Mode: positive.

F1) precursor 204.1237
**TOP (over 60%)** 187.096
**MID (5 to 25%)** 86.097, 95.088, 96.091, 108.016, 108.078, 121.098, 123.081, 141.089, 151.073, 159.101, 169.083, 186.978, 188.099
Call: Likely formula C9H14O4 ([M+NH4]+, ion C9H18NO4+). This scan alone may not settle the call. RT 2.4 min.
Peaks: m/z 187.096 C9H15O4+ (loss of NH3) | m/z 159.101 C8H15O3+ (loss of CH3NO) | m/z 123.081 C8H11O+ (loss of CH7NO3)

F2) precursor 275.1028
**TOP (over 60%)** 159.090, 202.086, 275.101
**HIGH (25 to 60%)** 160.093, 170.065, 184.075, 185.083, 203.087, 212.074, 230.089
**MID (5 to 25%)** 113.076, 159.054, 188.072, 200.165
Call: Unknown. RT 2.5 min.

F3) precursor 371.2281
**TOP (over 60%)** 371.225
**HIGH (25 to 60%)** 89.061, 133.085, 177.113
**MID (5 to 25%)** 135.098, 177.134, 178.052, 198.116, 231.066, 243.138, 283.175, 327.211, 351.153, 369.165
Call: Ion formula C16H35O9+; adduct and structure open. This scan alone may not settle the call. Much of the strong signal is not assigned to this ion. RT 2.5 min.

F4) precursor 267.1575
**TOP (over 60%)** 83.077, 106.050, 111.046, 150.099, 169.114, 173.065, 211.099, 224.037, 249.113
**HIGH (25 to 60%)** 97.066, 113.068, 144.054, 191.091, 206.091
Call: Best ion formula, uncertain: C15H23O4+. This scan alone may not settle the call. Much of the strong signal is not assigned to this ion. RT 2.5 min.

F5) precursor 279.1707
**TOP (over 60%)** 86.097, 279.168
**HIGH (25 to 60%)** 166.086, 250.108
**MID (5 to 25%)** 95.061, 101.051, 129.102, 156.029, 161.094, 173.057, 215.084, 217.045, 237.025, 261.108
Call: Best ion formula, uncertain: C15H23N2O3+. RT 2.6 min.

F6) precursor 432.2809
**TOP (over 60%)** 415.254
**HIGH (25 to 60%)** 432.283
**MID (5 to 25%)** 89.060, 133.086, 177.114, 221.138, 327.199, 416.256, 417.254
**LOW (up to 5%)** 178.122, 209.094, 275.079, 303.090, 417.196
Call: Likely Nonaethylene glycol, OCCOCCOCCOCCOCCOCCOCCOCCOCCO (C18H38O10, [M+NH4]+). RT 2.6 min.
Peaks: m/z 432.283 C18H42NO10+ (precursor) | m/z 415.254 C18H39O10+ (loss of NH3) | m/z 327.199 C14H31O8+ (loss of C4H11NO2) | m/z 221.138 C10H21O5+ | m/z 177.114 C8H17O4+ | m/z 133.086 C6H13O3+ | m/z 89.060 C4H9O2+
Candidates for C18H38O10 [M+NH4]+, with the chance of each: Nonaethylene glycol, OCCOCCOCCOCCOCCOCCOCCOCCOCCO: 0.83 | other: 0.17

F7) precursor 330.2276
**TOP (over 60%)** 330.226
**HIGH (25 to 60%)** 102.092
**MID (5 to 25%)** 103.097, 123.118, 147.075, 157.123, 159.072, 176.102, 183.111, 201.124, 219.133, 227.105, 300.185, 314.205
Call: Ion formula C17H32NO5+; adduct and structure open. This scan alone may not settle the call. RT 2.6 min.

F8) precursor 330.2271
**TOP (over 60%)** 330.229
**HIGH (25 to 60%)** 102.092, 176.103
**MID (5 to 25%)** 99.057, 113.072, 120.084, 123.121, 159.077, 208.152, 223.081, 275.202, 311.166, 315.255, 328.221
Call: Ion formula C17H32NO5+; adduct and structure open. This scan alone may not settle the call. RT 2.6 min.

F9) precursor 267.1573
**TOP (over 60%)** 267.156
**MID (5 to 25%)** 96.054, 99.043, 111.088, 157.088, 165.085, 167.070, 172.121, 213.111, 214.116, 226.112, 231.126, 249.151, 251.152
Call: Best ion formula, uncertain: C15H23O4+. This scan alone may not settle the call. RT 2.6 min.

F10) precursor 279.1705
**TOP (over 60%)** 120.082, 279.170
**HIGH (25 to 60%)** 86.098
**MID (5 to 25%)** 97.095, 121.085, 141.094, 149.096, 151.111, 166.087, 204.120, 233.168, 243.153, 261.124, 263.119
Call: Likely formula C15H22N2O3 ([M+H]+, ion C15H23N2O3+). RT 2.6 min.
Peaks: m/z 279.170 C15H23N2O3+ (precursor) | m/z 233.168 C14H21N2O+ (loss of CH2O2) | m/z 166.087 C9H12NO2+ (loss of C6H11NO) | m/z 151.111 C10H15O+ (loss of C5H8N2O2) | m/z 149.096 C10H13O+ (loss of C5H10N2O2) | m/z 120.082 C8H10N+ (loss of C7H13NO3) | m/z 86.098 C5H12N+ (loss of C10H11NO3)

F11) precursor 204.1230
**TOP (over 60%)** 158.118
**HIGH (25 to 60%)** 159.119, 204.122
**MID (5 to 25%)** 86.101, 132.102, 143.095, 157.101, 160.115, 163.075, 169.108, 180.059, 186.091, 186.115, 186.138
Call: Ion formula C9H18NO4+; adduct and structure open. This scan alone may not settle the call. RT 2.6 min.
Peaks: m/z 204.122 C9H18NO4+ (precursor) | m/z 158.118 C8H16NO2+ (loss of CH2O2) | m/z 132.102 C6H14NO2+ (loss of C3H4O2)

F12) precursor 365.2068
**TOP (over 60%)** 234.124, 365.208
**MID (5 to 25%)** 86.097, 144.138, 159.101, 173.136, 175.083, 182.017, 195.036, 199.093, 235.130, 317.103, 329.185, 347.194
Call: Precursor loses 2 H2O to 329.185. Low-mass fragments fit 86.097 C5H12N+. RT 2.7 min.

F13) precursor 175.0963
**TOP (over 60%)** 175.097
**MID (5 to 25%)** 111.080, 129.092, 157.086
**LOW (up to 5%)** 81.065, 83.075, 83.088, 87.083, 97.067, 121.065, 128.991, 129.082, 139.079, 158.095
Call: Likely formula C8H14O4 ([M+H]+, ion C8H15O4+). RT 2.7 min.
Peaks: m/z 175.097 C8H15O4+ (precursor) | m/z 157.086 C8H13O3+ (loss of H2O) | m/z 129.092 C7H13O2+ (loss of CH2O2) | m/z 121.065 C8H9O+ (loss of 3 H2O) | m/z 111.080 C7H11O+ (loss of CH2O2 + H2O)

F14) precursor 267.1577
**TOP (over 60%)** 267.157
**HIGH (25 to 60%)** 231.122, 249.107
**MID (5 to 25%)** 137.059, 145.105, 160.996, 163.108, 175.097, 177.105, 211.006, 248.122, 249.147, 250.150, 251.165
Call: Best ion formula, uncertain: C15H23O4+. This scan alone may not settle the call. Much of the strong signal is not assigned to this ion. RT 2.7 min.

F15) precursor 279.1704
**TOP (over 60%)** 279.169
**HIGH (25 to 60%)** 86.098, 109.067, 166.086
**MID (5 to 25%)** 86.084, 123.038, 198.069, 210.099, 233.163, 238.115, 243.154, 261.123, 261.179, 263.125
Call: Ion formula C15H23N2O3+; adduct and structure open. This scan alone may not settle the call. RT 2.7 min.

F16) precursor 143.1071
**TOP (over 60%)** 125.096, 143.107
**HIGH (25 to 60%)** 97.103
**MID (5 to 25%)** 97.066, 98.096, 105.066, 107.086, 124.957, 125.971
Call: Likely formula C8H14O2 ([M+H]+, ion C8H15O2+). RT 2.7 min.
Peaks: m/z 143.107 C8H15O2+ (precursor) | m/z 125.096 C8H13O+ (loss of H2O) | m/z 107.086 C8H11+ (loss of 2 H2O) | m/z 97.103 C7H13+ (loss of CH2O2) | m/z 97.066 C6H9O+ (loss of C2H6O)

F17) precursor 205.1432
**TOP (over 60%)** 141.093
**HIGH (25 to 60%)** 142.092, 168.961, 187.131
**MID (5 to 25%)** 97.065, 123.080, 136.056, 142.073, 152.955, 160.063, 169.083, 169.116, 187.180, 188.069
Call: Best ion formula, uncertain: C10H21O4+. RT 2.8 min.

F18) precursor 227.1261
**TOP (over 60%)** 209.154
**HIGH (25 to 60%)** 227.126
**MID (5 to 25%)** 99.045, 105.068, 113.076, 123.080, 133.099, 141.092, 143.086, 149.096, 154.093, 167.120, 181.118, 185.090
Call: Ion formula C10H20NaO4+; adduct and structure open. This ion alone may not settle the call. Much of the strong signal is not assigned to this ion. RT 2.8 min.

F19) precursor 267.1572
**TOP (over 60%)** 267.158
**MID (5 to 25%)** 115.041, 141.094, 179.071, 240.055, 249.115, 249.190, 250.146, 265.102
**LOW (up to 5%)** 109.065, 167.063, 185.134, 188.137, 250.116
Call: Best ion formula, uncertain: C15H23O4+. This scan alone may not settle the call. RT 2.8 min.

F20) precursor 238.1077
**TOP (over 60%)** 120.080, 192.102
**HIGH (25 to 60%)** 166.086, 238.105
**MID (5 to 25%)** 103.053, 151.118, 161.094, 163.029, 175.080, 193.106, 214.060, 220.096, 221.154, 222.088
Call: [M+H]+ of C12H15NO4; probably N-lactoyl-phenylalanine, CC(O)C(=O)NC(Cc1ccccc1)C(=O)O or a near isomer. RT 2.8 min.
Peaks: m/z 238.105 C12H16NO4+ (precursor) | m/z 220.096 C12H14NO3+ (loss of H2O) | m/z 192.102 C11H14NO2+ (loss of CH2O2) | m/z 166.086 C9H12NO2+ (loss of C3H4O2) | m/z 161.094 C11H13O+ (loss of CH3NO3) | m/z 120.080 C8H10N+ (loss of C4H6O4) | m/z 103.053 C8H7+ (loss of C4H9NO4)
Candidates for C12H15NO4 [M+H]+, with the chance of each: N-lactoyl-phenylalanine, CC(O)C(=O)NC(Cc1ccccc1)C(=O)O: 0.43 | 2-[(2-methoxyacetyl)amino]-3-phenylpropanoic acid, COCC(=O)NC(Cc1ccccc1)C(=O)O: 0.09 | other: 0.48

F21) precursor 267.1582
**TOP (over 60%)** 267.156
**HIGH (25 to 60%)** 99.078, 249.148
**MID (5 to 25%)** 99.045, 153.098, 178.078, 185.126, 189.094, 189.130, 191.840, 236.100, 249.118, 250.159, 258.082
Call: Best ion formula, uncertain: C15H23O4+. Much of the strong signal is not assigned to this ion. RT 2.8 min.

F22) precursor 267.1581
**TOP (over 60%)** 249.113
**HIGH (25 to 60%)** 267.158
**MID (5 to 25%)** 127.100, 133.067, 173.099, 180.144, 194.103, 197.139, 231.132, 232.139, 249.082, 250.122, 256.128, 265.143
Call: Best ion formula, uncertain: C15H23O4+. This scan alone may not settle the call. Much of the strong signal is not assigned to this ion. RT 2.9 min.

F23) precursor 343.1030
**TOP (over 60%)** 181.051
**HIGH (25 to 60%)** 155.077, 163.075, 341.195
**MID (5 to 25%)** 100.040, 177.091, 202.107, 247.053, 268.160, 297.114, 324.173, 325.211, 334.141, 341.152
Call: Best ion formula, uncertain: C15H19O9+. This scan alone may not settle the call. Much of the strong signal is not assigned to this ion. RT 2.9 min.

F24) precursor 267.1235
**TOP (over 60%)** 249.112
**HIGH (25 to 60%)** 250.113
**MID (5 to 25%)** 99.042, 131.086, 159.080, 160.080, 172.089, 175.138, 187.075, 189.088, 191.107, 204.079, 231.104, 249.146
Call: Best ion formula, uncertain: C14H19O5+. RT 2.9 min.
Peaks: m/z 249.112 C14H17O4+ (loss of H2O) | m/z 231.104 C14H15O3+ (loss of 2 H2O) | m/z 191.107 C12H15O2+ (loss of C2H4O3) | m/z 187.075 C12H11O2+ (loss of C2H8O3) | m/z 159.080 C11H11O+ (loss of C3H8O4) | m/z 131.086 C10H11+ (loss of C4H8O5) | m/z 99.042 C5H7O2+ (loss of C9H12O3)

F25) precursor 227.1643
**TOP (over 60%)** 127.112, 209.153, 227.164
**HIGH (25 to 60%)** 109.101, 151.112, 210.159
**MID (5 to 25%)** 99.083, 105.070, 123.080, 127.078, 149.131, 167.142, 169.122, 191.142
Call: Likely formula C13H22O3 ([M+H]+, ion C13H23O3+). RT 2.9 min.
Peaks: m/z 227.164 C13H23O3+ (precursor) | m/z 209.153 C13H21O2+ (loss of H2O) | m/z 191.142 C13H19O+ (loss of 2 H2O) | m/z 169.122 C10H17O2+ (loss of C3H6O) | m/z 167.142 C11H19O+ (loss of C2H4O2) | m/z 151.112 C10H15O+ (loss of C3H8O2) | m/z 127.112 C8H15O+ (loss of C5H8O2) | m/z 123.080 C8H11O+ (loss of C5H12O2) | m/z 109.101 C8H13+ (loss of C5H10O3) | m/z 105.070 C8H9+ (loss of C5H14O3)

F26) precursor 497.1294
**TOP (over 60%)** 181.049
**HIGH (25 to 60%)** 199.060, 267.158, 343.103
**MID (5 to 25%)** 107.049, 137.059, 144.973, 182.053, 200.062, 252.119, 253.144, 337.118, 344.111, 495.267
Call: Best ion formula, uncertain: C22H25O13+. RT 3.0 min.
Peaks: m/z 343.103 C15H19O9+ (loss of C7H6O4) | m/z 253.144 C14H21O4+ | m/z 199.060 C9H11O5+ | m/z 181.049 C9H9O4+ | m/z 137.059 C8H9O2+ | m/z 107.049 C7H7O+

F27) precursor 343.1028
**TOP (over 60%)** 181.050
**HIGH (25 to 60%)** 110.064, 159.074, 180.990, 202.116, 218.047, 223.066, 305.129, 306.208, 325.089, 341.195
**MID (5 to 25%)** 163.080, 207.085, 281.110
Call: Best ion formula, uncertain: C15H19O9+. This scan alone may not settle the call. Much of the strong signal is not assigned to this ion. RT 3.0 min.

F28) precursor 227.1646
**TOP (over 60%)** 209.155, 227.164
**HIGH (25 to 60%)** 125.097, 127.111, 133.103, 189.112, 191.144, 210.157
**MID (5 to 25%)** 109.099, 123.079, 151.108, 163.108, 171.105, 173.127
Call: Ion formula C13H23O3+; adduct and structure open. RT 3.0 min.

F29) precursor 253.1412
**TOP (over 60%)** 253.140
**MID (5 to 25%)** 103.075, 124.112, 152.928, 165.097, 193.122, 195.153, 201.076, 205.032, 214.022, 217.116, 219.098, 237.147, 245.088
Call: Best ion formula, uncertain: C12H22NaO4+. This scan alone may not settle the call. RT 3.0 min.

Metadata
Organism: Homo sapiens
Acquired on: maXis
Run details: clinical group: healthy; method: reverse phase C18, positive ESI, Maxis Impact II; time: Week 8; material: skin swab, chest
Title: Lululemon clothes study
MassIVE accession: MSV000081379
